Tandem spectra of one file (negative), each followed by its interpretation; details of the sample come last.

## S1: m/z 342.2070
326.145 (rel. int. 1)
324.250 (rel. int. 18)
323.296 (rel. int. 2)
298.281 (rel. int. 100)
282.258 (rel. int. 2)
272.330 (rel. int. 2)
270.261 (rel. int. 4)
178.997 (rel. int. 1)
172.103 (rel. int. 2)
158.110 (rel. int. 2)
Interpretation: Best ion formula, uncertain: C21H28NO3-. A better scan would help confirm this. Some main peaks are unassigned, so the spectrum may be mixed. Elutes at 88.9 min. Energy setting: 35.

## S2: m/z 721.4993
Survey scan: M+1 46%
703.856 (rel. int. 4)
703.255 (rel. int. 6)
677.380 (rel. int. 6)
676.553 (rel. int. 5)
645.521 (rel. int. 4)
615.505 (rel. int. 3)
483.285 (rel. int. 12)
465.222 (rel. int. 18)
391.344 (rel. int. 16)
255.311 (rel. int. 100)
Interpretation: Best ion formula, uncertain: C38H74O10P-. A better scan would help confirm this. Some main peaks are unassigned, so the spectrum may be mixed. Elutes at 88.6 min. Energy setting: 35.

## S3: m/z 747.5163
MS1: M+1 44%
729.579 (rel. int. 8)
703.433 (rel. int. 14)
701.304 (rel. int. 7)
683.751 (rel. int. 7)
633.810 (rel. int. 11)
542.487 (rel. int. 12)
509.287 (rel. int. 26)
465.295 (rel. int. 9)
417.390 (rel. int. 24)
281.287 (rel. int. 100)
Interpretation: Best ion formula, uncertain: C40H76O10P-. A better scan would help confirm this. Elutes at 88.3 min. Energy setting: 35.

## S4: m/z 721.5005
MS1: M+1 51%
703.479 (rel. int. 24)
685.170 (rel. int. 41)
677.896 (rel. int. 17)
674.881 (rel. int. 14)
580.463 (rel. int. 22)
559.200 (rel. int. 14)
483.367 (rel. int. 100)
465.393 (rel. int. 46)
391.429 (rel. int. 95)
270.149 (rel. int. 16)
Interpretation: Best ion formula, uncertain: C38H74O10P-. A better scan would help confirm this. Elutes at 88.6 min. Energy setting: 35.

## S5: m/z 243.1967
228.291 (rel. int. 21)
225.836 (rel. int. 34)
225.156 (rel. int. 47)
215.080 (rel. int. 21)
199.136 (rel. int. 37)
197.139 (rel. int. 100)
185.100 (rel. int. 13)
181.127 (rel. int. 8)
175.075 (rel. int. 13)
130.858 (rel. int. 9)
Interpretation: Best ion formula, uncertain: C14H27O3-. Some main peaks are unassigned, so the spectrum may be mixed. Elutes at 88.6 min. Energy setting: 35.

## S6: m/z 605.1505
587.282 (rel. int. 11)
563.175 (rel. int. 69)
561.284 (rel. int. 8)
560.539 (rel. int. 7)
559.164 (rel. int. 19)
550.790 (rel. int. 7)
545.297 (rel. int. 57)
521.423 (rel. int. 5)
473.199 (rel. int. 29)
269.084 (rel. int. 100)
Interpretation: Best ion formula, uncertain: C28H29O15-. Some main peaks are unassigned, so the spectrum may be mixed. Elutes at 88.8 min. Energy setting: 35.

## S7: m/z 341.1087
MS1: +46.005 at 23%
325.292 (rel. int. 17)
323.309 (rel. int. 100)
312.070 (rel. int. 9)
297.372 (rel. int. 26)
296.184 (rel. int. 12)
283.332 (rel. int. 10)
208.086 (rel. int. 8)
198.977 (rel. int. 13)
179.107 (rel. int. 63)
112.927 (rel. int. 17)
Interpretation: No confident formula. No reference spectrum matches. Elutes at 88.4 min. Energy setting: 35.

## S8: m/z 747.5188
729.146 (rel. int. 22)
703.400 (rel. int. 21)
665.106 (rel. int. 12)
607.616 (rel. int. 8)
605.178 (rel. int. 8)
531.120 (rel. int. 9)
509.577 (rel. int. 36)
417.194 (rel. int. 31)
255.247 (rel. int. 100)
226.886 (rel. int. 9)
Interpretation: Best ion formula, uncertain: C40H76O10P-. Some main peaks are unassigned, so the spectrum may be mixed. The spectrum may be mixed. Elutes at 88.7 min. Energy setting: 35.

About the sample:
Listed for the study as a whole: Petroselinum crispum, blank sample
Instrument: LTQ-FT (Thermo Fisher Scientific)
This injection: cultivar: Paramount; treatment: cultivation shelf grown; tissue: root
Title: LC-MS analysis of parsley
